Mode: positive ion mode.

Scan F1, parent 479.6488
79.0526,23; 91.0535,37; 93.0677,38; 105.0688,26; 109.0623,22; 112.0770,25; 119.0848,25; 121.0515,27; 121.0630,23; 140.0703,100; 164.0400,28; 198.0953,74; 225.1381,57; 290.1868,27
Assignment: Fragments with one fitting formula: 140.0703 C7H10NO2+. No confident formula. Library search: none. Elutes at 3.5 min.

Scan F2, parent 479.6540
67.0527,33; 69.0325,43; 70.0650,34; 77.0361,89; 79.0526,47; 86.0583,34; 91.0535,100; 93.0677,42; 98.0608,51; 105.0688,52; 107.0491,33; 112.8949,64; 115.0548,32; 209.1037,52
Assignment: Fragments with one fitting formula: 107.0491 C7H7O+, 70.0650 C4H8N+. Often a marker: 70.0650 (proline immonium); isomers are possible. No confident formula. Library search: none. Elutes at 3.5 min.

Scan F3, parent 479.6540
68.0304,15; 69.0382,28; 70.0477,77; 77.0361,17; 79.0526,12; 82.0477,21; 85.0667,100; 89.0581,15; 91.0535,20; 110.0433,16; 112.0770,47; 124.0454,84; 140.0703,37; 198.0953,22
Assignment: Fragments with one fitting formula: 140.0703 C7H10NO2+. No confident formula. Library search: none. Elutes at 3.3 min.

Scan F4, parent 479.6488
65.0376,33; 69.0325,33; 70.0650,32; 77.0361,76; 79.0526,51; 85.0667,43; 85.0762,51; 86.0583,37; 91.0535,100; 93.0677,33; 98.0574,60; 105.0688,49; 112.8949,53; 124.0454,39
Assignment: Fragments with one fitting formula: 85.0762 C4H9N2+, 70.0650 C4H8N+. Often a marker: 70.0650 (proline immonium); isomers are possible. No confident formula. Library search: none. Elutes at 3.4 min.

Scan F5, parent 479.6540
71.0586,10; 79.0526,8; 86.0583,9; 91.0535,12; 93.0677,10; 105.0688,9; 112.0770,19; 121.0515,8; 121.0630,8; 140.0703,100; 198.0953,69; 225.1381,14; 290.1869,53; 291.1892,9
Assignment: Fragments with one fitting formula: 140.0703 C7H10NO2+. No confident formula. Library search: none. Elutes at 3.4 min.

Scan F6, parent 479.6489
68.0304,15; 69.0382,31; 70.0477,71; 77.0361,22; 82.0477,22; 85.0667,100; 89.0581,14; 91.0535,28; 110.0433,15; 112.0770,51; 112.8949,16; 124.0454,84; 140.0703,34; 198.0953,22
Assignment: Fragments with one fitting formula: 140.0703 C7H10NO2+. No confident formula. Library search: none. Elutes at 3.3 min.

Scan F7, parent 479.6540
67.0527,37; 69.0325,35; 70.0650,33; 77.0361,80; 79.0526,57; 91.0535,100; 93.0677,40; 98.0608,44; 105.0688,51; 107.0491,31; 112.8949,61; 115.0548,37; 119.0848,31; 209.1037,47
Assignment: Fragments with one fitting formula: 107.0491 C7H7O+, 70.0650 C4H8N+. Often a marker: 70.0650 (proline immonium); isomers are possible. No confident formula. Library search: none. Elutes at 3.5 min.

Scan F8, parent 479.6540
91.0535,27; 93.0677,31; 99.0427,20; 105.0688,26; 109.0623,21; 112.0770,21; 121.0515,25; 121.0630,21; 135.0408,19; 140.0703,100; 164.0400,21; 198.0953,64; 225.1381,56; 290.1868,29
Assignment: Fragments with one fitting formula: 140.0703 C7H10NO2+. No confident formula. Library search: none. Elutes at 3.5 min.

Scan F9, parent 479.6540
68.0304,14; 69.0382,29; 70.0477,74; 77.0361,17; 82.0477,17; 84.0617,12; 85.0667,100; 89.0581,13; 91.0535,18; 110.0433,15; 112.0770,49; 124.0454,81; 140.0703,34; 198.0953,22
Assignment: Fragments with one fitting formula: 140.0703 C7H10NO2+. No confident formula. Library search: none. Elutes at 3.3 min.

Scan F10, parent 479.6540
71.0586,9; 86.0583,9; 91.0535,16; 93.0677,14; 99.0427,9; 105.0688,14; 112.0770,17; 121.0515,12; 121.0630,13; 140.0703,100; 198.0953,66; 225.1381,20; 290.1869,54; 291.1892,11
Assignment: Fragments with one fitting formula: 140.0703 C7H10NO2+. No confident formula. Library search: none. Elutes at 3.4 min.

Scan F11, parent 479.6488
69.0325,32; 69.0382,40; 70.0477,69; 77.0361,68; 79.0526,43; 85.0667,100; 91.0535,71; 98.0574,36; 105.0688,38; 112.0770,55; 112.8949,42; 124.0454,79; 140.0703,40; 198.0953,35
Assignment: Fragments with one fitting formula: 140.0703 C7H10NO2+. No confident formula. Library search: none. Elutes at 3.4 min.

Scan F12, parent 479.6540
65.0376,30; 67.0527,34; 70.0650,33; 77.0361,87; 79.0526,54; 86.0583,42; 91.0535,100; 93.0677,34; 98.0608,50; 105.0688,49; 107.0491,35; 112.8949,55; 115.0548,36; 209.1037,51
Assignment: Fragments with one fitting formula: 107.0491 C7H7O+, 70.0650 C4H8N+. Often a marker: 70.0650 (proline immonium); isomers are possible. No confident formula. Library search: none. Elutes at 3.4 min.

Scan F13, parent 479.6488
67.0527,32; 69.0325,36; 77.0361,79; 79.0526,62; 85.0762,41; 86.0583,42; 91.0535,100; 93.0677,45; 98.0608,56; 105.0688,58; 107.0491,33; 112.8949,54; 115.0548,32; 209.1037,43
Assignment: Fragments with one fitting formula: 107.0491 C7H7O+, 85.0762 C4H9N2+. No confident formula. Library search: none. Elutes at 3.4 min.

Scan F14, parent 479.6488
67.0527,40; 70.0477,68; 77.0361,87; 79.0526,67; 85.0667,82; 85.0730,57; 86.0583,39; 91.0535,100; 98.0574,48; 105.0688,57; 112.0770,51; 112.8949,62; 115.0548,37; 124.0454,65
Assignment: No confident formula. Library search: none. Elutes at 3.4 min.

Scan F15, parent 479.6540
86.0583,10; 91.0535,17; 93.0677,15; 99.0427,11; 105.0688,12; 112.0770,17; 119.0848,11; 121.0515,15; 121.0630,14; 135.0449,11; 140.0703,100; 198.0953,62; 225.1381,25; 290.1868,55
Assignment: Fragments with one fitting formula: 140.0703 C7H10NO2+. No confident formula. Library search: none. Elutes at 3.4 min.

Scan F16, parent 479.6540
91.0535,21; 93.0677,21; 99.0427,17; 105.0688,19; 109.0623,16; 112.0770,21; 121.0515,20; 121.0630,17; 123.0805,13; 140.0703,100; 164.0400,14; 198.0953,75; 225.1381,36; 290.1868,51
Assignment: Fragments with one fitting formula: 140.0703 C7H10NO2+, 123.0805 C8H11O+. No confident formula. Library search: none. Elutes at 3.4 min.

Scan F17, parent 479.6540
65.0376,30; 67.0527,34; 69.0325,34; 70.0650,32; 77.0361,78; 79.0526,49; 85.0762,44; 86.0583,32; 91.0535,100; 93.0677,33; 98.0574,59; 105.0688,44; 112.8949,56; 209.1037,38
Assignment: Fragments with one fitting formula: 85.0762 C4H9N2+, 70.0650 C4H8N+. Often a marker: 70.0650 (proline immonium); isomers are possible. No confident formula. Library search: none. Elutes at 3.4 min.

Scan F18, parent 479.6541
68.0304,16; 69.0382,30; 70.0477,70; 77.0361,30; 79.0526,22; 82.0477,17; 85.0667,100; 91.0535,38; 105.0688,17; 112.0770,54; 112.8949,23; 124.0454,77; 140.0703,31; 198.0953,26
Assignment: Fragments with one fitting formula: 140.0703 C7H10NO2+. No confident formula. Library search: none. Elutes at 3.3 min.

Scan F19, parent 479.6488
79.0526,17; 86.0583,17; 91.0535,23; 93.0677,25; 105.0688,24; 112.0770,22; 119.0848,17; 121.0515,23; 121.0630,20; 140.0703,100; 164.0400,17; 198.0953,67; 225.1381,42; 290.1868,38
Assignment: Fragments with one fitting formula: 140.0703 C7H10NO2+. No confident formula. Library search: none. Elutes at 3.5 min.

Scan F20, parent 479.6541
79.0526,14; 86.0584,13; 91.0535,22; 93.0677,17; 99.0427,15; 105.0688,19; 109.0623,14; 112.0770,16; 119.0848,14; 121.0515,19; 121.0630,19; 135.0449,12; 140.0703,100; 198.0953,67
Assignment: Fragments with one fitting formula: 140.0703 C7H10NO2+. No confident formula. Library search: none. Elutes at 3.3 min.

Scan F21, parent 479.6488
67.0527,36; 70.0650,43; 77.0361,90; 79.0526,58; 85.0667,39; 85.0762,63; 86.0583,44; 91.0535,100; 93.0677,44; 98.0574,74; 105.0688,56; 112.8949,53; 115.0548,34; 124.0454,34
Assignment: Fragments with one fitting formula: 85.0762 C4H9N2+, 70.0650 C4H8N+. Often a marker: 70.0650 (proline immonium); isomers are possible. No confident formula. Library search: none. Elutes at 3.4 min.

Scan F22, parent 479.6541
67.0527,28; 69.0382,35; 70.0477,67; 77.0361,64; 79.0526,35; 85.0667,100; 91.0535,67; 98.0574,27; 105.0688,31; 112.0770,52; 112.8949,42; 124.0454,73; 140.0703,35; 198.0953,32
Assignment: Fragments with one fitting formula: 140.0703 C7H10NO2+. No confident formula. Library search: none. Elutes at 3.3 min.

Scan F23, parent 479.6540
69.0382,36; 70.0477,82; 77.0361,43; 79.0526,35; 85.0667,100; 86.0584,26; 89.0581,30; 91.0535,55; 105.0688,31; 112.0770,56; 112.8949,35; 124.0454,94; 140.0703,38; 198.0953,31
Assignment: Fragments with one fitting formula: 140.0703 C7H10NO2+. No confident formula. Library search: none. Elutes at 3.4 min.

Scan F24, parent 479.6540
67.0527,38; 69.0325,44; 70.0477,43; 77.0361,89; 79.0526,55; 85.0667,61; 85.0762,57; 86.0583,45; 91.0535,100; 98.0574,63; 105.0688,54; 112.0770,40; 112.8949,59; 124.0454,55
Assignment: Fragments with one fitting formula: 85.0762 C4H9N2+. No confident formula. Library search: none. Elutes at 3.4 min.

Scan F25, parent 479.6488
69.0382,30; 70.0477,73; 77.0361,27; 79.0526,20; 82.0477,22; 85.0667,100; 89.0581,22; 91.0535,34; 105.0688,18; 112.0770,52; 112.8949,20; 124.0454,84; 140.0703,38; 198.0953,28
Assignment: Fragments with one fitting formula: 140.0703 C7H10NO2+. No confident formula. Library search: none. Elutes at 3.4 min.

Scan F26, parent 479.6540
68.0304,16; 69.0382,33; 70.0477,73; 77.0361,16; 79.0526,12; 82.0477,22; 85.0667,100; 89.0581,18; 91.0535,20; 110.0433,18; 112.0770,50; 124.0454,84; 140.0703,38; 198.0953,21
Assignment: Fragments with one fitting formula: 140.0703 C7H10NO2+. No confident formula. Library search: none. Elutes at 3.4 min.

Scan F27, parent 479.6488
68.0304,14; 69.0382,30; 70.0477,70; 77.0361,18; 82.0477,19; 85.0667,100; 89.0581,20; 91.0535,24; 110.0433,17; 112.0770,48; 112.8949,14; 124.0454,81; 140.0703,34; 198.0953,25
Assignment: Fragments with one fitting formula: 140.0703 C7H10NO2+. No confident formula. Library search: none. Elutes at 3.4 min.

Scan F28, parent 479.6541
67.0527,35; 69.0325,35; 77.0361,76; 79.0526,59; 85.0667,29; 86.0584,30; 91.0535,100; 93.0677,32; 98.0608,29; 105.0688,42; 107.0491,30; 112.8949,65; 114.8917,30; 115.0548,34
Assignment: Fragments with one fitting formula: 107.0491 C7H7O+. No confident formula. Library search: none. Elutes at 3.3 min.

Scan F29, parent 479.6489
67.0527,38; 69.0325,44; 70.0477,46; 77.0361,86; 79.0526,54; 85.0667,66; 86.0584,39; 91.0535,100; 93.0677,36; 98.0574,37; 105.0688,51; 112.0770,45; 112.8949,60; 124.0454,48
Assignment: No confident formula. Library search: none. Elutes at 3.3 min.

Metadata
Study organism: Water
Material: drinking water passive sampler extract
Method: in-house method, reversed-phase LC-HRMS
MassIVE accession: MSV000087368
